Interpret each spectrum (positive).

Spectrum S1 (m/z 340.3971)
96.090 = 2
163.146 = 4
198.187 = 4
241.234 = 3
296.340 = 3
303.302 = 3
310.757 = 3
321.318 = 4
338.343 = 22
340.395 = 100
Formula: undetermined. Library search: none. RT 8.5 min.

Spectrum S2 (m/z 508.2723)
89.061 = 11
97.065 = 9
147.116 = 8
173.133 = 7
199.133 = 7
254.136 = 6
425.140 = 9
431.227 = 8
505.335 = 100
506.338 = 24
Tentative composition C27H42NO6S+. A better scan would help confirm this. Some main peaks are unassigned, so the spectrum may be mixed. RT 4.4 min.

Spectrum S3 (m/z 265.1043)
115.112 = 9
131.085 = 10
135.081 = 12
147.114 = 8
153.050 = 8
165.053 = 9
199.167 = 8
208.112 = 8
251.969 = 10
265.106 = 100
Tentative composition C12H18NaO5+. RT 4.5 min.

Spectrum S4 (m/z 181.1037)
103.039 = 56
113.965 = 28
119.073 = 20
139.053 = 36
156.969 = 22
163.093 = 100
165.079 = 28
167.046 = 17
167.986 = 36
Mass differences fit H2O to 163.093. Formula: undetermined. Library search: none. RT 0.6 min.

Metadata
Species: Homo sapiens
Acquired on: maXis
Study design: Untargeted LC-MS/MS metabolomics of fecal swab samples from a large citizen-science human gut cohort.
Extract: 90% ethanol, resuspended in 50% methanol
Material: feces
Data set: AmericanGut3K dataset
Keywords: Fecal
MassIVE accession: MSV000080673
